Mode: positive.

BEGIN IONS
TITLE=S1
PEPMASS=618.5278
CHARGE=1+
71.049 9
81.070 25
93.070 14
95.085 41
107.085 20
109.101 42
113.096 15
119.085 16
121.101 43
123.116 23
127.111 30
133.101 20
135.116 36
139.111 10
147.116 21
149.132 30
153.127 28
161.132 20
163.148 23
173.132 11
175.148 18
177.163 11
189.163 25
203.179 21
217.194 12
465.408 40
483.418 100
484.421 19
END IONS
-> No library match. Candidate ion formulas, none certain: C35H72NO7+ (score 0.40, explains 81%). Small ions: 173.132 C13H17+, 163.148 C12H19+, 161.132 C12H17+, 153.127 C10H17O+, 149.132 C11H17+, 147.116 C11H15+, 139.111 C9H15O+, 135.116 C10H15+, 133.101 C10H13+, 127.111 C8H15O+, 119.085 C9H11+, 113.096 C7H13O+, 109.101 C8H13+, 107.085 C8H11+, 95.085 C7H11+, 93.070 C7H9+, 81.070 C6H9+, 71.049 C4H7O+. RT = 4.9 min

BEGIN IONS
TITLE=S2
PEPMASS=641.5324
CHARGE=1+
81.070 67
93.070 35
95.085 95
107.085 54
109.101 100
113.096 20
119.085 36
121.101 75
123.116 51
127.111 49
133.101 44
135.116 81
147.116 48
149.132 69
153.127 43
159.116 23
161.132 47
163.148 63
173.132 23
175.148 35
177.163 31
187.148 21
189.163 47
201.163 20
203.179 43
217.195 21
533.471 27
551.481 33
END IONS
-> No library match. Candidate ion formulas, none certain: C38H73O7+ (score 0.79, explains 100%). Top candidate: [M+H]+ of C38H72O7. Under C38H73O7+: peaks explained: 551.481 C38H63O2+, 217.195 C16H25+, 203.179 C15H23+, 201.163 C15H21+, 189.163 C14H21+, 187.148 C14H19+, 177.163 C13H21+, 175.148 C13H19+, 173.132 C13H17+, 163.148 C12H19+, 161.132 C12H17+, 159.116 C12H15+, 153.127 C10H17O+, 149.132 C11H17+, 147.116 C11H15+, 135.116 C10H15+, 133.101 C10H13+, 127.111 C8H15O+, 119.085 C9H11+, 113.096 C7H13O+, 109.101 C8H13+, 107.085 C8H11+, 95.085 C7H11+, 93.070 C7H9+, 81.070 C6H9+. RT = 5.0 min

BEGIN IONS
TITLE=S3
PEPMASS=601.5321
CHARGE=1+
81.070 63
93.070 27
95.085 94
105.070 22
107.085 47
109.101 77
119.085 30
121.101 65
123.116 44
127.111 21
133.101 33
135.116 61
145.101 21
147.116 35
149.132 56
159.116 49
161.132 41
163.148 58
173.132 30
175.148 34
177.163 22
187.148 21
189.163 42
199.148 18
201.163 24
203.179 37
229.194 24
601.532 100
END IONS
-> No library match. Candidate ion formulas, none certain: C43H69O+ (score 0.88, explains 100%). Top candidate: [M+H]+ of C43H68O. Under C43H69O+: fragments: 229.194 C17H25+, 203.179 C15H23+, 201.163 C15H21+, 199.148 C15H19+, 189.163 C14H21+, 187.148 C14H19+, 177.163 C13H21+, 175.148 C13H19+, 173.132 C13H17+, 163.148 C12H19+, 161.132 C12H17+, 159.116 C12H15+, 149.132 C11H17+, 147.116 C11H15+, 145.101 C11H13+, 135.116 C10H15+, 133.101 C10H13+, 127.111 C8H15O+, 119.085 C9H11+, 109.101 C8H13+, 107.085 C8H11+, 105.070 C8H9+, 95.085 C7H11+, 93.070 C7H9+, 81.070 C6H9+. RT = 5.1 min

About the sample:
Species: Alternaria
Mass spectrometer: Q Exactive
Sample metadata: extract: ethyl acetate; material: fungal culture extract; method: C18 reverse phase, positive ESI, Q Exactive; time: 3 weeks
Study: Chemical and Genetic Fungal Diversity
Keywords: LCMS, ALTERNARIA
